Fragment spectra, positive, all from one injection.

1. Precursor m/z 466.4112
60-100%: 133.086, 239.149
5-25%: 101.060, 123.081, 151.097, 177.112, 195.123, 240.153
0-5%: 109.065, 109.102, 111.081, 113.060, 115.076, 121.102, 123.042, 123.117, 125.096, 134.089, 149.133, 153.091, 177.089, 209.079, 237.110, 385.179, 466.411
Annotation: Best ion formula, uncertain: C25H56NO6+. It comes off at 8.1 min.
Possible structures for C25H52O6 [M+NH4]+ (probability): CCCCCCCCCCCCCCCOCCOCCOCCOCCOCCO, p=0.22; CCCCCCCCCCCCCC(C)OCCOCCOCCOCCOCCO (in silico), p=0.03; none of these, p=0.75

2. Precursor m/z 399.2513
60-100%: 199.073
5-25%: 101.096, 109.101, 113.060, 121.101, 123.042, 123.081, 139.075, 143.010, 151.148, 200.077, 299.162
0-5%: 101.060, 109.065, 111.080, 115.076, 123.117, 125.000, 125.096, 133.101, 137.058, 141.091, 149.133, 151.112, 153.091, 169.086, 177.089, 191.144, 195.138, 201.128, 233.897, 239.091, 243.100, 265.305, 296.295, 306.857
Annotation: Likely Tri(butoxyethyl)phosphate, CCCCOCCOP(=O)(OCCOCCCC)OCCOCCCC (C18H39O7P, [M+H]+). Class: Organic phosphoric acids and derivatives. It comes off at 7.5 min.
Possible structures for C18H39O7P [M+H]+ (probability): Tri(butoxyethyl)phosphate, CCCCOCCOP(=O)(OCCOCCCC)OCCOCCCC, p=0.89; none of these, p=0.11

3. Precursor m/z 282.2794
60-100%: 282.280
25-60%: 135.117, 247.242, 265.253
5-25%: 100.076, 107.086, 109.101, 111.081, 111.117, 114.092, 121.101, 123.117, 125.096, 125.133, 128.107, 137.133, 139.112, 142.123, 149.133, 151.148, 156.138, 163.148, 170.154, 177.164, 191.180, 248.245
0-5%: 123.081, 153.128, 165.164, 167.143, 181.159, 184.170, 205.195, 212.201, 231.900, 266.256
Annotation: Losses from the precursor: NH3 to 265.253, H2O + NH3 to 247.242. A weak lead: FA 18:1 amide, C18H35NO, [M+H]+. It comes off at 8.2 min.

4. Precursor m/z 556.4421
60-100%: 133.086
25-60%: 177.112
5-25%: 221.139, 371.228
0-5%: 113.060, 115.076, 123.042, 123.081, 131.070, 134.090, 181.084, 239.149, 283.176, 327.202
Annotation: Tentatively Octaethylene glycol monododecyl ether, CCCCCCCCCCCCOCCOCCOCCOCCOCCOCCOCCOCCO or a related isomer (C28H58O9, [M+NH4]+). Class: Organooxygen compounds. It comes off at 7.8 min.
Possible structures for C28H58O9 [M+NH4]+ (probability): Octaethylene glycol monododecyl ether, CCCCCCCCCCCCOCCOCCOCCOCCOCCOCCOCCOCCO, p=0.67; none of these, p=0.33

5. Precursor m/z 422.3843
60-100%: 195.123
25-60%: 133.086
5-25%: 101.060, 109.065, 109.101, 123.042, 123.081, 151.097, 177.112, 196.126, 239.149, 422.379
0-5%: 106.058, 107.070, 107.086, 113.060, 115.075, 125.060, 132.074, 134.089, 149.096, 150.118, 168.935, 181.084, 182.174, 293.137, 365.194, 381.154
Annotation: C23H52NO5+; most likely C23H48O5 as [M+NH4]+. No structure assigned. It comes off at 8.1 min.
Possible structures for C23H48O5 [M+NH4]+ (probability): 2-[2-[2-(2-pentadecoxyethoxy)ethoxy]ethoxy]ethanol, CCCCCCCCCCCCCCCOCCOCCOCCOCCO, p=0.48; none of these, p=0.52

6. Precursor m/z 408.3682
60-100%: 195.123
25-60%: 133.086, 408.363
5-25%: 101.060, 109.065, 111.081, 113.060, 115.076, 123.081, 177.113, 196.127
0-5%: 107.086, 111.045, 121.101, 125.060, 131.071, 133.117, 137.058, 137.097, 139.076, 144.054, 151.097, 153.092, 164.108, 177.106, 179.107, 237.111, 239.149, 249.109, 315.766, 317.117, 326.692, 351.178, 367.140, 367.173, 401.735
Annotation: Fragments: 195.123 C8H19O5+, 123.081 C8H11O+. Tentatively 2-[2-[2-(2-tetradecoxyethoxy)ethoxy]ethoxy]ethanol, CCCCCCCCCCCCCCOCCOCCOCCOCCO or a related isomer (C22H46O5, [M+NH4]+). It comes off at 7.8 min.
Possible structures for C22H46O5 [M+NH4]+ (probability): 2-[2-[2-(2-tetradecoxyethoxy)ethoxy]ethoxy]ethanol, CCCCCCCCCCCCCCOCCOCCOCCOCCO, p=0.67; none of these, p=0.33

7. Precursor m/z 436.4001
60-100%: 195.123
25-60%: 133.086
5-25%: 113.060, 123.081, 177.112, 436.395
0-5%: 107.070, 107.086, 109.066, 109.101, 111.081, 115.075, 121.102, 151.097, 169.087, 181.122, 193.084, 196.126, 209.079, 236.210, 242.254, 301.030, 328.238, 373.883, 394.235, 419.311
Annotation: Tentatively 2-[2-[2-(2-hexadecoxyethoxy)ethoxy]ethoxy]ethanol, CCCCCCCCCCCCCCCCOCCOCCOCCOCCO or a related isomer (C24H50O5, [M+NH4]+). Class: Organooxygen compounds. It comes off at 8.3 min.
Possible structures for C24H50O5 [M+NH4]+ (probability): 2-[2-[2-(2-hexadecoxyethoxy)ethoxy]ethoxy]ethanol, CCCCCCCCCCCCCCCCOCCOCCOCCOCCO, p=0.68; none of these, p=0.32

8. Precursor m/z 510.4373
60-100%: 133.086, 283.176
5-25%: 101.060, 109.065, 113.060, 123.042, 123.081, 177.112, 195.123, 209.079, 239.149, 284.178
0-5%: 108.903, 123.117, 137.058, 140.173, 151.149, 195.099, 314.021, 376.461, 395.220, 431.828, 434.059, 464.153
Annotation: C27H60NO7+; most likely C27H56O7 as [M+NH4]+. No structure assigned. It comes off at 8.0 min.
Possible structures for C27H56O7 [M+NH4]+ (probability): CCCCCCCCCCCCCCCOCCOCCOCCOCCOCCOCCO, p=0.33; CCCCCCCCCCCCCC(C)OCCOCCOCCOCCOCCOCCO (in silico), p=0.06; none of these, p=0.61

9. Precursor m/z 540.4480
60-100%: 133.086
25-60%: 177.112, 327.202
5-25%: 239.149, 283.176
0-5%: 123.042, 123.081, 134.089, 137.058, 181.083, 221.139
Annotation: Fragments: 327.202 C14H31O8+, 283.176 C12H27O7+, 239.149 C10H23O6+. Tentatively CCCCCCCCCCCCCCOCCOCCOCCOCCOCCOCCOCCO or a related isomer (C28H58O8, [M+NH4]+). Class: Organooxygen compounds. It comes off at 8.2 min.
Possible structures for C28H58O8 [M+NH4]+ (probability): CCCCCCCCCCCCCCOCCOCCOCCOCCOCCOCCOCCO, p=0.51; CCCCCCCCCCCCC(C)OCCOCCOCCOCCOCCOCCOCCO (in silico), p=0.03; none of these, p=0.46

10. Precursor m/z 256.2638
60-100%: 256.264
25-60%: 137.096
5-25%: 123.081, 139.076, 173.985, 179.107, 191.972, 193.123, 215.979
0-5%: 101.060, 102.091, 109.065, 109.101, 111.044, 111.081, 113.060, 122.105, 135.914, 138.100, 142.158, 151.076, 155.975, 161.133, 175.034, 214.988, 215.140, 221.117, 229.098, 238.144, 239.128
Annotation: Best ion formula, uncertain: C16H34NO+. Possibly formed in the source. It comes off at 8.1 min.

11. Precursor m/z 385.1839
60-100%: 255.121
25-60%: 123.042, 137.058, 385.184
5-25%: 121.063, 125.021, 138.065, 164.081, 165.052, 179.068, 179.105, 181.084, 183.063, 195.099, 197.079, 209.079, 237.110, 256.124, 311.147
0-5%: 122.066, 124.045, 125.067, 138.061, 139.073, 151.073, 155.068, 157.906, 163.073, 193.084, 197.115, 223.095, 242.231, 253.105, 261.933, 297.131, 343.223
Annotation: Fragments: 255.121 C11H20NaO5+, 183.063 C7H12NaO4+, 137.058 C6H10NaO2+, 123.042 C5H8NaO2+. Best ion formula, uncertain: C17H30NaO8+. It comes off at 10.5 min.

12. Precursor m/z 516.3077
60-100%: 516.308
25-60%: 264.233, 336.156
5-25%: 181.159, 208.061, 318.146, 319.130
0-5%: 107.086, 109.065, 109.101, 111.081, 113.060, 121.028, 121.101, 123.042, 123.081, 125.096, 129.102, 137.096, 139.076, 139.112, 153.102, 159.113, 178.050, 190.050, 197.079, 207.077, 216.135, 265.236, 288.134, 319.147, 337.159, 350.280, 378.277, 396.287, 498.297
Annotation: Small ions: 123.081 C8H11O+, 121.101 C9H13+. Formula candidates: C28H42N3O6+, score 0.35. It comes off at 7.6 min.

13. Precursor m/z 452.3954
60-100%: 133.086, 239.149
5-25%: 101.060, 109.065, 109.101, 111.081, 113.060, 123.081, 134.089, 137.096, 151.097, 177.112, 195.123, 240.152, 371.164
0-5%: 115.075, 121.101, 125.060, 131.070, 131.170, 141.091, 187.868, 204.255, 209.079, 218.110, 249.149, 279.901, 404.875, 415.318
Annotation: Fragment formulas: 239.149 C10H23O6+, 123.081 C8H11O+, 111.081 C7H11O+. C24H54NO6+; most likely C24H50O6 as [M+NH4]+. No structure assigned. Class: Organooxygen compounds. It comes off at 7.8 min.
Possible structures for C24H50O6 [M+NH4]+ (probability): CCCCCCCCCCCCCCOCCOCCOCCOCCOCCO, p=0.30; CCCCCCCCCCCCC(C)OCCOCCOCCOCCOCCO (in silico), p=0.05; none of these, p=0.65

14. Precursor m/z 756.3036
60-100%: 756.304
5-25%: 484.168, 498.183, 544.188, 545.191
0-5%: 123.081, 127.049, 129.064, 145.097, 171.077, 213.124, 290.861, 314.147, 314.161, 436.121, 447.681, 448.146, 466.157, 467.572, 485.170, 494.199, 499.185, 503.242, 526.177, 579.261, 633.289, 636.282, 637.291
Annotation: Small ions: 171.077 C7H11N2O3+, 123.081 C8H11O+. Formula candidates: C30H50N3O19+, score 0.10. It comes off at 5.6 min.

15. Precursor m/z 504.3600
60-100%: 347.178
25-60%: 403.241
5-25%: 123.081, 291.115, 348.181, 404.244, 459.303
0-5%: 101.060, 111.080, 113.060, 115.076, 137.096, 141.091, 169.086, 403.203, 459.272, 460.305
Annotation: Losses from the precursor: C2H7N to 459.303. Small ions: 123.081 C8H11O+. Formula candidates: C30H51NO3P+, score 0.10. It comes off at 8.8 min.

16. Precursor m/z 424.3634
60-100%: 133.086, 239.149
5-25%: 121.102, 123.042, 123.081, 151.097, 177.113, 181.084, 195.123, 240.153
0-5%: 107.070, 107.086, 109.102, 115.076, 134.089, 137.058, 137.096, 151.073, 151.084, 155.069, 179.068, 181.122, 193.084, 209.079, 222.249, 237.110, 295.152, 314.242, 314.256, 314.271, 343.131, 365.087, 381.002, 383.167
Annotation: [M+NH4]+ of C22H46O6; probably Laureth-5, CCCCCCCCCCCCOCCOCCOCCOCCOCCO or a near isomer. Class: Organooxygen compounds. It comes off at 7.8 min.
Possible structures for C22H46O6 [M+NH4]+ (probability): Laureth-5, CCCCCCCCCCCCOCCOCCOCCOCCOCCO, p=0.43; CCCCCCCCCCC(C)OCCOCCOCCOCCOCCO, p=0.17; CCCCCCCCCC(CC)OCCOCCOCCOCCOCCO, p=0.04; CCCCCCCC(CCCC)OCCOCCOCCOCCOCCO, p=0.03; none of these, p=0.33

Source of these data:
Organism: Mycobacterium sp. OK887
MS platform: Q Exactive
Strain: Mycobacterium sp. OK887
Method: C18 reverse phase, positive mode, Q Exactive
Material: culture supernatant
Extract: methanol-water (1:1)
Medium: R2A
Title: Populus trees 153 microbial isolates
